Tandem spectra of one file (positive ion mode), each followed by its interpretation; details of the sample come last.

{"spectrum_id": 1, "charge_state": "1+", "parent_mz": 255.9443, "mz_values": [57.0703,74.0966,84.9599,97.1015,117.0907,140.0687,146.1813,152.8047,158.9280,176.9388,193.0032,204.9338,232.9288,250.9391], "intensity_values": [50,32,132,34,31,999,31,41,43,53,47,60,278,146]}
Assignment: Reads as inorganic or metal-containing ion. Confidence 0.80. tR 12 s.

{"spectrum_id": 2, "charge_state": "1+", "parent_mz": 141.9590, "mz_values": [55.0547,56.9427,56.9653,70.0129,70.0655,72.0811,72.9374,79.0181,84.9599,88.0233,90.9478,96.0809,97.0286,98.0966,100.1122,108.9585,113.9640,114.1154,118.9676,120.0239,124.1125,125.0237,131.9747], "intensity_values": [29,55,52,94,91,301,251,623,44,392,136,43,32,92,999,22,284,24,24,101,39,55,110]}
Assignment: Neutral losses: CO to 113.9640. tR 7 s.

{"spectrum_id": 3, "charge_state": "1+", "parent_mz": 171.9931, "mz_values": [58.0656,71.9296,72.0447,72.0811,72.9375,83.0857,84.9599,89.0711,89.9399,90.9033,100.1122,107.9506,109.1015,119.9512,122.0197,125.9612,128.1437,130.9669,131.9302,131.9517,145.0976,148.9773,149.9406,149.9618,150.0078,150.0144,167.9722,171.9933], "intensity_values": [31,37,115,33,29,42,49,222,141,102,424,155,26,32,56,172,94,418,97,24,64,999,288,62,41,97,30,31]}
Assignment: Reads as inorganic or metal-containing ion. Confidence 0.80. tR 8 s.

{"spectrum_id": 4, "charge_state": "1+", "parent_mz": 236.1131, "mz_values": [57.0340,90.9768,159.0654,160.0688,172.9779,213.9234], "intensity_values": [133,108,999,80,42,39], "assignment": ["C3H5O+ (C6H13NO5 lost)","","C7H11O4+ (C2H7NO2 lost)","","",""]}
Assignment: [M+NH4]+ of C9H14O6; probably triacetin, CC(=O)OCC(COC(C)=O)OC(C)=O or a near isomer. Confidence 0.71. tR 6 s.
Ranked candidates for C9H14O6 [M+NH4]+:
- triacetin, CC(=O)OCC(COC(C)=O)OC(C)=O: 45%
- not listed: 55%

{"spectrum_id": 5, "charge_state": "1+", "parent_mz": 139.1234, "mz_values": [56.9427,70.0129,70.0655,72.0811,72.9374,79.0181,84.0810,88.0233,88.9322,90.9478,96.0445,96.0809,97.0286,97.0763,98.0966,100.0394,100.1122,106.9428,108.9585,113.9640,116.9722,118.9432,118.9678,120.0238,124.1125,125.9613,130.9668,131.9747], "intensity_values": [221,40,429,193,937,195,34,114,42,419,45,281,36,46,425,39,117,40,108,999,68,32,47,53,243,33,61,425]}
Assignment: Tentative composition C8H15N2+. The call may need more than this one scan. Some main peaks are unassigned, so the spectrum may be mixed. tR 6 s.

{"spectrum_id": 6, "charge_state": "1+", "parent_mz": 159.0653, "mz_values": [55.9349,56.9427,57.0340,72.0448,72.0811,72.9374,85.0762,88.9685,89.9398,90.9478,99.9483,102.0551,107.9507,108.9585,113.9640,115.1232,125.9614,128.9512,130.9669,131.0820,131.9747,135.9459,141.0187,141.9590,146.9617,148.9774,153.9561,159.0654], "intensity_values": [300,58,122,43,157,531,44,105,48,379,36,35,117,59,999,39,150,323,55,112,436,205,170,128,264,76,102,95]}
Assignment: Tentative composition C7H11O4+. The call may need more than this one scan. Some main peaks are unassigned, so the spectrum may be mixed. tR 10 s.

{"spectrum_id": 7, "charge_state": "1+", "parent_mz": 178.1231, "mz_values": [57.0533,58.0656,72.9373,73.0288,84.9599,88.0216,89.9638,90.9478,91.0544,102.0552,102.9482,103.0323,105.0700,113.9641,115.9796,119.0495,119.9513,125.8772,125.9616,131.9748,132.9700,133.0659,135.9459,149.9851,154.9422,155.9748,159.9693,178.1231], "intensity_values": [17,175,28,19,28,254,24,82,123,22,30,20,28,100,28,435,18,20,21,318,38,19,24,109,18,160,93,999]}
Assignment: The ion is C11H16NO+. tR 11 s.

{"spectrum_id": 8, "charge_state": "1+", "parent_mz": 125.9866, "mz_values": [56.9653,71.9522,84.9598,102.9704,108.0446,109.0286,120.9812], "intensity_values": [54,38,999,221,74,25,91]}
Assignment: Probably not a sample metabolite as such: calcium adduct ion, CaC3H4NO2+. Confidence 0.65. tR 12 s.

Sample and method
Organism: Mus musculus
MS platform: Q Exactive
Study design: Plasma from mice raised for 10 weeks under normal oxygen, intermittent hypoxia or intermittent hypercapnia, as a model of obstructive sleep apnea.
Time: 10 weeks
Material: blood plasma
Study: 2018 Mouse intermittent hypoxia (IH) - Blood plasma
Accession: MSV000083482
